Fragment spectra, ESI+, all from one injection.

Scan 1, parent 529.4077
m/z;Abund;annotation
57.0704;104;C4H9+
59.0497;625;C3H7O+
62.9153;40;
67.0548;46;C5H7+
69.0703;56;C5H9+
71.0859;100;C5H11+
81.0700;95;C6H9+
85.1014;46;C6H13+
87.0441;45;C4H7O2+
89.0599;339;
95.0857;75;C7H11+
99.0442;50;C5H7O2+
133.0861;43;
136.9712;41;
149.1324;43;C11H17+
151.0738;48;
193.1210;90;
260.7769;44;
431.1117;48;
437.4530;44;
495.3246;58;
529.4095;1000;C28H58NaO7+ precursor
Assignment: Ion C28H58NaO7+, likely [M+Na]+ of C28H58O7; structure open. Another ion of the same compound would help confirm this. RT = 8.4 min

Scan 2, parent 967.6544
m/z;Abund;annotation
57.0704;102;C4H9+
59.0496;63;C3H7O+
67.0545;335;C5H7+
71.0859;263;C5H11+
73.0288;60;C3H5O2+
73.0652;60;C4H9O+
79.0543;259;C6H7+
81.0700;353;C6H9+
85.1014;121;C6H13+
87.0443;385;C4H7O2+
87.9498;62;
89.0598;1000;C4H9O2+
91.0544;460;C7H7+
93.0699;318;C7H9+
95.0856;313;C7H11+
105.0701;265;C8H9+
107.0855;282;C8H11+
117.0702;227;C9H9+
119.0854;101;C9H11+
121.1010;317;C9H13+
129.0698;86;C10H9+
131.0705;88;C6H11O3+
131.0854;330;C10H11+
133.0861;496;
133.1010;120;
135.1173;112;C10H15+
145.1014;232;C11H13+
159.1171;113;C12H15+
161.1327;85;C12H17+
171.1170;110;C13H15+
185.1334;65;C14H17+
225.1627;75;C17H21+
291.2330;78;C19H31O2+
354.2013;62;
447.3475;63;C28H47O4+
967.6536;131;C48H96NaO17+ precursor
Assignment: Ion C48H96NaO17+, likely [M+Na]+ of C48H96O17; structure open. Another ion of the same compound would help confirm this. RT = 8.4 min

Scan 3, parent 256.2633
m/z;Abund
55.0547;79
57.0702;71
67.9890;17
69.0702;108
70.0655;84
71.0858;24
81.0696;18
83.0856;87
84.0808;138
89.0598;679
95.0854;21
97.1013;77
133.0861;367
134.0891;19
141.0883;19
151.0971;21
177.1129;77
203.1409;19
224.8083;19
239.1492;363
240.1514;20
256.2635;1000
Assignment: Ion formula probably C16H34NO+. Some main peaks are unassigned, so the spectrum may be mixed. RT = 8.4 min

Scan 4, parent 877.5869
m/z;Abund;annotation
57.0704;60;C4H9+
59.0497;227;C3H7O+
67.0545;177;C5H7+
71.0859;185;C5H11+
73.0650;62;C4H9O+
79.0544;172;C6H7+
81.0701;281;C6H9+
85.1012;134;C6H13+
87.0441;335;C4H7O2+
89.0598;924;C4H9O2+
90.0632;57;
91.0540;165;C7H7+
93.0698;186;C7H9+
95.0856;237;C7H11+
107.0856;73;C8H11+
109.1013;69;C8H13+
117.0701;62;C9H9+
119.0855;133;C9H11+
121.0646;58;C8H9O+
121.1011;171;C9H13+
131.0856;78;C10H11+
133.0859;533;
133.1012;83;
134.0895;63;
135.1166;76;C10H15+
145.1013;156;C11H13+
147.1171;122;C11H15+
161.1327;72;C12H17+
171.1378;156;C10H19O2+
172.1423;61;
177.1129;140;C8H17O4+
227.2011;128;C14H27O2+
311.2943;926;C20H39O2+
312.2969;840;
313.3011;383;
877.5877;1000;C44H86NaO15+ precursor
Assignment: Tentatively CCCCCCCCCCCC(=O)OCCOCCOCCOCCOCCOCCOCCOCCOCCOCCOCCOCCOC(=O)CCCCCCC or a related isomer (C44H86O15, [M+Na]+). Another ion of the same compound would help confirm this. RT = 8.4 min

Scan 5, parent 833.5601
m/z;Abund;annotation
57.0704;67;C4H9+
59.0496;121;C3H7O+
67.0547;86;C5H7+
69.0704;26;C5H9+
71.0857;78;C5H11+
79.0545;78;C6H7+
81.0701;133;C6H9+
87.0442;98;C4H7O2+
89.0598;232;C4H9O2+
91.0544;58;C7H7+
93.0700;118;C7H9+
95.0855;146;C7H11+
97.1013;26;C7H13+
105.0700;57;C8H9+
107.0856;65;C8H11+
109.1013;68;C8H13+
119.0861;88;C9H11+
121.1013;84;C9H13+
123.1167;47;C9H15+
131.0858;84;C10H11+
133.0860;134;
133.1013;61;
135.1171;66;C10H15+
145.1013;72;C11H13+
147.1170;57;C11H15+
149.1327;49;C11H17+
159.1172;43;C12H15+
161.1325;28;C12H17+
200.1726;43;
227.2015;27;C14H27O2+
311.2943;119;C20H39O2+
312.2976;121;
313.3011;44;
395.3662;98;
396.3725;53;
833.5604;1000;C42H82NaO14+ precursor
Assignment: Ion C42H82NaO14+, likely [M+Na]+ of C42H82O14; structure open. Another ion of the same compound would help confirm this. RT = 8.4 min

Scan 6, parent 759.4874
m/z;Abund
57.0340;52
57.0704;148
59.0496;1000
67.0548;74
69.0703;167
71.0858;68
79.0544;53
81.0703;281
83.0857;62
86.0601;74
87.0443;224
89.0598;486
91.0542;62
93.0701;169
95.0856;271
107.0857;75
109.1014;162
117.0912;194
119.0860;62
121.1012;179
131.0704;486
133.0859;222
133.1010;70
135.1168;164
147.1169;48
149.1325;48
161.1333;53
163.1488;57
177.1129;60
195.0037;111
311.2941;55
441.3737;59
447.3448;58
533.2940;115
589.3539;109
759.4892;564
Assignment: Low-mass fragments fit 163.1488 C12H19+, 135.1168 C10H15+, 131.0704 C6H11O3+, 121.1012 C9H13+, 119.0860 C9H11+, 117.0912 C6H13O2+, 109.1014 C8H13+, 107.0857 C8H11+, 95.0856 C7H11+, 93.0701 C7H9+, 91.0542 C7H7+, 89.0598 C4H9O2+, 87.0443 C4H7O2+, 86.0601 C4H8NO+, 83.0857 C6H11+, 81.0703 C6H9+, 79.0544 C6H7+, 71.0858 C5H11+, 69.0703 C5H9+, 67.0548 C5H7+, 59.0496 C3H7O+, 57.0704 C4H9+, 57.0340 C3H5O+. RT = 8.5 min

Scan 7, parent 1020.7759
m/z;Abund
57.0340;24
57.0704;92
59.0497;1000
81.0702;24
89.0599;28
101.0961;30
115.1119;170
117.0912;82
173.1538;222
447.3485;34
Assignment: Low-mass fragments fit 173.1538 C10H21O2+, 117.0912 C6H13O2+, 115.1119 C7H15O+, 59.0497 C3H7O+, 57.0704 C4H9+. RT = 8.5 min

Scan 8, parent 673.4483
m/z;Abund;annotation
57.0340;226;C3H5O+
59.0496;746;C3H7O+
67.0546;61;C5H7+
69.0703;60;C5H9+
71.0860;46;C5H11+
79.0546;38;C6H7+
81.0314;42;C3H6NaO+
81.0700;203;C6H9+
83.0857;77;C6H11+
87.0441;143;C4H7O2+
89.0599;415;C4H9O2+
91.0543;43;C7H7+
93.0699;74;C7H9+
95.0855;215;C7H11+
107.0855;47;C8H11+
109.1010;160;C8H13+
113.0605;38;C6H9O2+
117.0908;197;C6H13O2+
119.0850;58;C9H11+
121.1012;175;C9H13+
123.1167;43;C9H15+
131.0854;46;C10H11+
133.0860;245;
135.1166;75;C10H15+
146.9408;35;
163.1477;44;C12H19+
177.1126;44;C8H17O4+
204.1797;38;
227.2010;65;C14H27O2+
230.9719;37;
244.7255;36;
275.1062;50;
363.1632;235;
368.2576;39;
415.3582;73;
673.4504;1000;C34H66NaO11+ precursor
Assignment: Tentatively CCCCCCCCCCCCCCCCCC(=O)OCCOCCOCCOCCOCCOCCOCCOCC(=O)O or a related isomer (C34H66O11, [M+Na]+). Likely class: Carboxylic acids and derivatives. A better scan would help confirm this. RT = 8.5 min.
Ranked candidates for C34H66O11 [M+Na]+: CCCCCCCCCCCCCCCCCC(=O)OCCOCCOCCOCCOCCOCCOCCOCC(=O)O, p=54%; something else, p=46%

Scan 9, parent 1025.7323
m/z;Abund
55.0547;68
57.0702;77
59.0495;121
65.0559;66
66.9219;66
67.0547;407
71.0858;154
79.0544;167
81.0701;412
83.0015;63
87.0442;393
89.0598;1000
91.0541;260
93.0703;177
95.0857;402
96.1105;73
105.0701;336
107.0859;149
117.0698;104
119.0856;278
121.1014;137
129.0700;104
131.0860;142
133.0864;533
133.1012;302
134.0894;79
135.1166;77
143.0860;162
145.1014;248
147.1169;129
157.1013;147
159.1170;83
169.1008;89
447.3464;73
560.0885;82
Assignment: Low-mass fragments fit 169.1008 C13H13+, 159.1170 C12H15+, 157.1013 C12H13+, 147.1169 C11H15+, 145.1014 C11H13+, 143.0860 C11H11+, 135.1166 C10H15+, 131.0860 C10H11+, 129.0700 C10H9+, 121.1014 C9H13+, 119.0856 C9H11+, 117.0698 C9H9+, 107.0859 C8H11+, 105.0701 C8H9+, 95.0857 C7H11+, 93.0703 C7H9+, 91.0541 C7H7+, 89.0598 C4H9O2+, 87.0442 C4H7O2+, 81.0701 C6H9+, 79.0544 C6H7+, 71.0858 C5H11+, 67.0547 C5H7+, 59.0495 C3H7O+, 57.0702 C4H9+, 55.0547 C4H7+. RT = 8.5 min

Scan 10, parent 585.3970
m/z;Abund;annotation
51.9008;17;
54.0366;14;
59.0496;130;C3H7O+
69.0700;23;C5H9+
81.0700;48;C6H9+
84.0555;18;
89.0597;88;C4H9O2+
95.0854;31;C7H11+
97.1015;21;C7H13+
109.1013;22;C8H13+
133.0860;22;
200.9528;20;
243.7728;21;
258.9572;19;
275.1096;186;C10H20NaO7+
299.1382;81;
301.0595;20;
311.2923;25;
350.6877;23;
389.3384;21;C24H46NaO2+
541.3665;28;
585.3970;1000;C30H58NaO9+ precursor
Assignment: Tentatively CCCCCCCCCCCCCCCCCC(=O)OCCOCCOCCOCCOCCOCC(=O)O or a related isomer (C30H58O9, [M+Na]+). A better scan would help confirm this. RT = 8.6 min.
Ranked candidates for C30H58O9 [M+Na]+: CCCCCCCCCCCCCCCCCC(=O)OCCOCCOCCOCCOCCOCC(=O)O, p=62%; something else, p=38%

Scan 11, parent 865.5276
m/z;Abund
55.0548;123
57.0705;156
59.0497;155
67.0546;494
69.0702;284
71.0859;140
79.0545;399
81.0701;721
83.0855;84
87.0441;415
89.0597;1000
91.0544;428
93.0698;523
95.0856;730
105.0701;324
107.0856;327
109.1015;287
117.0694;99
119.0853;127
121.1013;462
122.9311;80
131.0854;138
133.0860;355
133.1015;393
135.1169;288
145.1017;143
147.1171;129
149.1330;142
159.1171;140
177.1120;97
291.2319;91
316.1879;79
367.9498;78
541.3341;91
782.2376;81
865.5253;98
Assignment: Low-mass fragments fit 159.1171 C12H15+, 149.1330 C11H17+, 147.1171 C11H15+, 145.1017 C11H13+, 135.1169 C10H15+, 131.0854 C10H11+, 121.1013 C9H13+, 119.0853 C9H11+, 117.0694 C9H9+, 109.1015 C8H13+, 107.0856 C8H11+, 105.0701 C8H9+, 95.0856 C7H11+, 93.0698 C7H9+, 91.0544 C7H7+, 89.0597 C4H9O2+, 87.0441 C4H7O2+, 83.0855 C6H11+, 81.0701 C6H9+, 79.0545 C6H7+, 71.0859 C5H11+, 69.0702 C5H9+, 67.0546 C5H7+, 59.0497 C3H7O+, 57.0705 C4H9+, 55.0548 C4H7+. RT = 8.6 min

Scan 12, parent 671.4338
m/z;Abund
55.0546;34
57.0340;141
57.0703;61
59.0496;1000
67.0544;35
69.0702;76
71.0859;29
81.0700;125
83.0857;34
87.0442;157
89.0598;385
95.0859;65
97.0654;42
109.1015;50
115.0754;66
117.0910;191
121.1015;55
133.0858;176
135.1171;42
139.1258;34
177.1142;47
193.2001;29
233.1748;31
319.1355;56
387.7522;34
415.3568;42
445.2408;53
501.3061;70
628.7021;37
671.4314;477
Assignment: Low-mass fragments fit 121.1015 C9H13+, 117.0910 C6H13O2+, 115.0754 C6H11O2+, 95.0859 C7H11+, 89.0598 C4H9O2+, 87.0442 C4H7O2+, 81.0700 C6H9+, 69.0702 C5H9+, 59.0496 C3H7O+, 57.0703 C4H9+, 57.0340 C3H5O+. RT = 8.6 min

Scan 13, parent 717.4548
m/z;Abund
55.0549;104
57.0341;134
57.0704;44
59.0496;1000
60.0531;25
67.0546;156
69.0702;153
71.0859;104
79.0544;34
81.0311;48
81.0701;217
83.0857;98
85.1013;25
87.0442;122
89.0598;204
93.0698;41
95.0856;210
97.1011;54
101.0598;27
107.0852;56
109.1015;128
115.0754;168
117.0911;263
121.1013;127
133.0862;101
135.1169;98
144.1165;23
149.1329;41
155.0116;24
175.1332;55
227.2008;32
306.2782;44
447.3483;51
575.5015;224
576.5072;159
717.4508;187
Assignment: Low-mass fragments fit 135.1169 C10H15+, 121.1013 C9H13+, 117.0911 C6H13O2+, 115.0754 C6H11O2+, 109.1015 C8H13+, 107.0852 C8H11+, 97.1011 C7H13+, 95.0856 C7H11+, 89.0598 C4H9O2+, 87.0442 C4H7O2+, 83.0857 C6H11+, 81.0701 C6H9+, 71.0859 C5H11+, 69.0702 C5H9+, 67.0546 C5H7+, 59.0496 C3H7O+, 57.0341 C3H5O+, 55.0549 C4H7+. RT = 8.6 min

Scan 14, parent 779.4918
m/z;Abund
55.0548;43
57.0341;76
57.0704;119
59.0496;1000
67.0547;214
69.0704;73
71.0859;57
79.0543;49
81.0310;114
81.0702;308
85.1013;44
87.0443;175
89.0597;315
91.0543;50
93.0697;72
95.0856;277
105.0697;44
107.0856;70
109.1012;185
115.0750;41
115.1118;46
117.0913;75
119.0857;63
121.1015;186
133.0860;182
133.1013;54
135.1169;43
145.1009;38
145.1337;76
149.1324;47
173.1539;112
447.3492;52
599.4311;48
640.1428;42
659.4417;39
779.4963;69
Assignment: Low-mass fragments fit 173.1539 C10H21O2+, 145.1337 C7H17N2O+, 121.1015 C9H13+, 119.0857 C9H11+, 117.0913 C6H13O2+, 109.1012 C8H13+, 107.0856 C8H11+, 95.0856 C7H11+, 93.0697 C7H9+, 89.0597 C4H9O2+, 87.0443 C4H7O2+, 81.0702 C6H9+, 71.0859 C5H11+, 69.0704 C5H9+, 67.0547 C5H7+, 59.0496 C3H7O+, 57.0704 C4H9+, 57.0341 C3H5O+. RT = 8.6 min

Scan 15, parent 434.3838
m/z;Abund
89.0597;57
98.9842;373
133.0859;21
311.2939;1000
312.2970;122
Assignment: The ion is C24H52NO5+. Some main peaks are unassigned, so the spectrum may be mixed. RT = 8.7 min

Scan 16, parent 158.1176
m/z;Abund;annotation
55.0546;37;
56.0500;194;C3H6N+
57.0703;58;C4H9+
64.9777;42;
69.0702;178;C5H9+ loss of C3H7NO2
70.0655;74;C4H8N+ loss of C4H8O2
72.0811;80;C4H10N+ loss of C4H6O2
84.0808;73;C5H10N+ loss of C3H6O2
86.0603;69;C4H8NO+ loss of C4H8O
86.0965;682;C5H12N+ loss of C3H4O2
90.9767;890;
97.0650;122;C6H9O+ loss of C2H7NO
97.1010;35;
98.0965;61;C6H12N+ loss of C2H4O2
102.0549;187;C4H8NO2+ loss of C4H8
102.0915;197;C5H12NO+ loss of C3H4O
103.1229;36;
112.0759;92;C6H10NO+ loss of C2H6O
112.1121;1000;C7H14N+ loss of CH2O2
113.1154;35;
116.0707;38;
130.1227;76;C7H16NO+ loss of CO
142.1227;198;
158.1177;446;C8H16NO2+ precursor
Assignment: Ion C8H16NO2+, likely [M+H]+ of C8H15NO2; structure open. Likely class: Carboxylic acids and derivatives. RT = 8.8 min.
Ranked candidates for C8H15NO2 [M+H]+: 2-(ethenylamino)-4-methylpentanoic acid, C=CNC(CC(C)C)C(=O)O, p=7%; 2-methyl-4-(2-methylpropyl)-1,3-oxazolidin-5-one, CC(C)CC1NC(C)OC1=O, p=7%; something else, p=86%

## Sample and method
Species: Homo sapiens
MS platform: Q Exactive
Study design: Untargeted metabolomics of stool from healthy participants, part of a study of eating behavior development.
This injection: method: C18 RP-UHPLC, Q Exactive, positive mode; extract: ethanol-water (9:1); material: stool; clinical group: healthy
Title: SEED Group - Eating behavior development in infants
